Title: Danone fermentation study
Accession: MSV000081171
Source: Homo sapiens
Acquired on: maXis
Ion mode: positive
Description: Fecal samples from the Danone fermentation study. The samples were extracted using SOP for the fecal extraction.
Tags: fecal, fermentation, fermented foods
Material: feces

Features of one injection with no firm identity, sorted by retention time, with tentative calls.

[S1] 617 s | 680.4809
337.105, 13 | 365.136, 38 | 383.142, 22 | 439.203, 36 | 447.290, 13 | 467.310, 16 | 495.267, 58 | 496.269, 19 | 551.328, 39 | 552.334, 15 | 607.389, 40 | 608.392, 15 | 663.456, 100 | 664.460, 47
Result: Tentative composition C42H67NO4P+. A better scan would help confirm this.

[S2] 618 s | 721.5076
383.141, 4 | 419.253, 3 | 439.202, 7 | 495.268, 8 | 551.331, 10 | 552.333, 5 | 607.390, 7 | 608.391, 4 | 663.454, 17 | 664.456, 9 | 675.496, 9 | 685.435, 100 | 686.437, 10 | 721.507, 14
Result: Tentative composition C44H70N2O4P+. Another ion of the same compound would help confirm this. Some main peaks are unassigned, so the spectrum may be mixed.

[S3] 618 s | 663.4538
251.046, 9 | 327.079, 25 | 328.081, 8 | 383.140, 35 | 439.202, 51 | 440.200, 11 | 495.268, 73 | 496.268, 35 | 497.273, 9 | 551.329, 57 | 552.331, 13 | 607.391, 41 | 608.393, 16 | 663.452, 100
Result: Composition C42H64O4P+; not identified further.

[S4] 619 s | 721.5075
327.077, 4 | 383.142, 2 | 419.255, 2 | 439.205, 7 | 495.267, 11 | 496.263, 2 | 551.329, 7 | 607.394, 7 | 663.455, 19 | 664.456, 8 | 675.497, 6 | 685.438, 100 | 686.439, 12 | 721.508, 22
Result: Tentative composition C44H70N2O4P+. Another ion of the same compound would help confirm this. Some main peaks are unassigned, so the spectrum may be mixed.

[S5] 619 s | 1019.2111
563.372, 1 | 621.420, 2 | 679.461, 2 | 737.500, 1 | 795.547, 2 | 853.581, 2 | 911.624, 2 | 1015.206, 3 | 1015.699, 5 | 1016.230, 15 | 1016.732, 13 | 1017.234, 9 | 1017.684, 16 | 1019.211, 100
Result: No formula scored well. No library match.

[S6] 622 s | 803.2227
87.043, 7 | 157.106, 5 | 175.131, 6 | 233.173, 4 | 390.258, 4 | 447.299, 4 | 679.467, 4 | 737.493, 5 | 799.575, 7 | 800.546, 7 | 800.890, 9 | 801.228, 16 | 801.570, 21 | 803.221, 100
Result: Small ions: 87.043 C4H7O2+. No formula scored well. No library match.

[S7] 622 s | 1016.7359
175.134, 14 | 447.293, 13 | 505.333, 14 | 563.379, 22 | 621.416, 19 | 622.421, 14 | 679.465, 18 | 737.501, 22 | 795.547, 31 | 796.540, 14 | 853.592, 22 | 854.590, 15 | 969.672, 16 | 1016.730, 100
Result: No formula scored well. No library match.

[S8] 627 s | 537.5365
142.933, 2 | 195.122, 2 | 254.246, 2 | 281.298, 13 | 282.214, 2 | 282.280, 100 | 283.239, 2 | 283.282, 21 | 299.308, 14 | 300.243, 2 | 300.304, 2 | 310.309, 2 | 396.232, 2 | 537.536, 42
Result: Composition C34H69N2O2+; not identified further. A better scan would help confirm this.

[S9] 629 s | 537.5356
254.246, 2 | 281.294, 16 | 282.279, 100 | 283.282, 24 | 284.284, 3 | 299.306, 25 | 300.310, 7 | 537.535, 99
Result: Tentatively N-[2-(hexadecanoylamino)ethyl]hexadecanamide, CCCCCCCCCCCCCCCC(=O)NCCNC(=O)CCCCCCCCCCCCCCC or a related isomer (C34H68N2O2, [M+H]+). Class: Fatty Acyls.
Structure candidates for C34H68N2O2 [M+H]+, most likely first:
- 0.68 N-[2-(hexadecanoylamino)ethyl]hexadecanamide, CCCCCCCCCCCCCCCC(=O)NCCNC(=O)CCCCCCCCCCCCCCC
- 0.32 something else
Annotated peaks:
- 281.294 C18H37N2+
- 282.279 C18H36NO+
- 537.535 C34H69N2O2+ (precursor)

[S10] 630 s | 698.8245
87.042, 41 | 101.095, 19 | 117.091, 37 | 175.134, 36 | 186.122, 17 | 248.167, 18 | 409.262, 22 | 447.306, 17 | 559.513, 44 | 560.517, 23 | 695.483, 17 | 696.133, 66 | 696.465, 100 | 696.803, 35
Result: Small ions: 117.091 C6H13O2+, 101.095 C6H13O+. No formula scored well. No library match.

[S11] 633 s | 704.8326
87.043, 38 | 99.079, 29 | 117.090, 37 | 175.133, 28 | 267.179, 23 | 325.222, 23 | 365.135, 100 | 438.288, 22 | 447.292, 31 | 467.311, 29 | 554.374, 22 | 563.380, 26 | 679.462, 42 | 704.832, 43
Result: Small ions: 117.090 C6H13O2+, 87.043 C4H7O2+. No formula scored well. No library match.

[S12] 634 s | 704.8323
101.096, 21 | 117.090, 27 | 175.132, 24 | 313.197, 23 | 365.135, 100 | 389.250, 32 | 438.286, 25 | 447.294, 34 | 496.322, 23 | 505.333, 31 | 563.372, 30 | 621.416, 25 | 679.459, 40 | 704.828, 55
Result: Small ions: 101.096 C6H13O+. No formula scored well. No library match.

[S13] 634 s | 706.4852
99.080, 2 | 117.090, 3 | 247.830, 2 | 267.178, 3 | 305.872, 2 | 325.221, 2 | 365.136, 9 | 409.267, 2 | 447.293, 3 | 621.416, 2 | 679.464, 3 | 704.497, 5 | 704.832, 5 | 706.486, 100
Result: Small ions: 99.080 C6H11O+. No formula scored well. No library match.

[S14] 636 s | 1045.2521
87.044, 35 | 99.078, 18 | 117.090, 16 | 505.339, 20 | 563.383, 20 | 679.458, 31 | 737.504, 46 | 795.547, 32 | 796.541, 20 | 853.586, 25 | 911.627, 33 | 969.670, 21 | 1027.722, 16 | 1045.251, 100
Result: Small ions: 117.090 C6H13O2+, 87.044 C4H7O2+. No formula scored well. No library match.

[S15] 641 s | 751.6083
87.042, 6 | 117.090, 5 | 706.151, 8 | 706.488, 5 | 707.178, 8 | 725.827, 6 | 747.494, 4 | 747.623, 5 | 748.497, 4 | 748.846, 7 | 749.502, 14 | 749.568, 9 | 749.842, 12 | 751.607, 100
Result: Small ions: 117.090 C6H13O2+. No formula scored well. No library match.

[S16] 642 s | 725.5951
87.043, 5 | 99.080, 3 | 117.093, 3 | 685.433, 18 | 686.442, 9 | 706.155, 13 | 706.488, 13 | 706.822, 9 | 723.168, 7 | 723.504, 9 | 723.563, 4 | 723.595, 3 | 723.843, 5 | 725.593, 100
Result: Small ions: 99.080 C6H11O+, 87.043 C4H7O2+. No formula scored well. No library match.

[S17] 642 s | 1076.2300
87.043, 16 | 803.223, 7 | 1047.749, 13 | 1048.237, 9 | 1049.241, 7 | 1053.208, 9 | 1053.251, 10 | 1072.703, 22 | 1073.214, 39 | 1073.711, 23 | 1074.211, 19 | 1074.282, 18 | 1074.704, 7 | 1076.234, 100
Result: Small ions: 87.043 C4H7O2+. No formula scored well. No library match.

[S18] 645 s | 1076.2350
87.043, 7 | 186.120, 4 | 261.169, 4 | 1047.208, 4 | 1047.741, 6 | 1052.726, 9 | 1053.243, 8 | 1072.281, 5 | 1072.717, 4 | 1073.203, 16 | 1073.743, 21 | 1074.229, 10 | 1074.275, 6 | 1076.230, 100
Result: Small ions: 87.043 C4H7O2+. No formula scored well. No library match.

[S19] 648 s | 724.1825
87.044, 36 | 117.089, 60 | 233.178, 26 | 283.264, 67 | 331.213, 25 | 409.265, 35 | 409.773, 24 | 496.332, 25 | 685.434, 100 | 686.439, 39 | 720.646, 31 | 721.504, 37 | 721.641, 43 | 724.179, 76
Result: Small ions: 87.044 C4H7O2+. No formula scored well. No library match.

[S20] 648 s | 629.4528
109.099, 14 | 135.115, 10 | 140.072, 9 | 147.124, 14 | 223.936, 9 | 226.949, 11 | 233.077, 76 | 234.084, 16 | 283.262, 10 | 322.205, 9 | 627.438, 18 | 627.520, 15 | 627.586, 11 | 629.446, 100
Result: Tentative composition C37H61N2O6+. A better scan would help confirm this.

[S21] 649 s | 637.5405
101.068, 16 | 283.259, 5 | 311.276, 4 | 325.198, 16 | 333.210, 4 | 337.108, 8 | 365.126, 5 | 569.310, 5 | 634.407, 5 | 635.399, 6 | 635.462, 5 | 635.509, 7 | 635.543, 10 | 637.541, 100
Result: Reads as inorganic or metal-containing ion. A better scan would help confirm this.

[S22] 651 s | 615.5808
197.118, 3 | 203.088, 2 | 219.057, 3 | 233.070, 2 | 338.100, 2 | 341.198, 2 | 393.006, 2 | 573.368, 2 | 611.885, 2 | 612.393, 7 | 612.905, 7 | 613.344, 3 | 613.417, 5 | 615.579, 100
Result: Tentative composition C38H76N2NaO2+. Another ion of the same compound would help confirm this.

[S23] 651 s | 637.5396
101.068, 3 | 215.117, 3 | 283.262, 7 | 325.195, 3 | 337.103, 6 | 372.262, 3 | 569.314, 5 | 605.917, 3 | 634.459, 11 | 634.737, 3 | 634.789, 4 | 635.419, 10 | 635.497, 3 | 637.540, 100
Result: Reads as inorganic or metal-containing ion. A better scan would help confirm this.

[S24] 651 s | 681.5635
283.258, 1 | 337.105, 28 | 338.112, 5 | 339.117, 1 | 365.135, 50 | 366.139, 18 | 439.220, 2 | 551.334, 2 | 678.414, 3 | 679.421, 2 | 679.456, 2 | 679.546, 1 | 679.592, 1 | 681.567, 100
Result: Candidate ion formulas, none certain: C39H78NaO7+ (score 0.17, explains 59%). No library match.

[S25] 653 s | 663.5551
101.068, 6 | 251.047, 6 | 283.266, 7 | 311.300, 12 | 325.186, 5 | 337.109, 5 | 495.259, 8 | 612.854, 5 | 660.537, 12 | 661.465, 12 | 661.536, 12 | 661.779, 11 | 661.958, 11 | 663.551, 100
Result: Tentative composition C41H75O6+.

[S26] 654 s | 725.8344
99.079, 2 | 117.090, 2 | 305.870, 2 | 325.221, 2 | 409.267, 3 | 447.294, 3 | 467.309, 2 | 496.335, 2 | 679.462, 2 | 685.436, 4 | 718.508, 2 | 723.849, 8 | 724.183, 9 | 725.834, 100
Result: Small ions: 117.090 C6H13O2+. No formula scored well. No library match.

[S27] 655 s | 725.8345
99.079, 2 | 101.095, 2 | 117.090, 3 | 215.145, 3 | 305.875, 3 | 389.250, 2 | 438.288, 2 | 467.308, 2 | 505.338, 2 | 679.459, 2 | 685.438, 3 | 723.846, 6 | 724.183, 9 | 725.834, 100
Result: Small ions: 117.090 C6H13O2+. No formula scored well. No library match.

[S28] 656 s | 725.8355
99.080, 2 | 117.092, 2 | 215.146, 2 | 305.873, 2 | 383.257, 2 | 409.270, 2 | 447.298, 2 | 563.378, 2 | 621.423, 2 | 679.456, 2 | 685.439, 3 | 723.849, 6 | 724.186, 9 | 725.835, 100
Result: Small ions: 99.080 C6H11O+. No formula scored well. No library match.

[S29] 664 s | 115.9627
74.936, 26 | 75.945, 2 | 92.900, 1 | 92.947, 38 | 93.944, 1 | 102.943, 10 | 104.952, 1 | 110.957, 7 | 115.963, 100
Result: Reads as inorganic or metal-containing ion. A better scan would help confirm this.
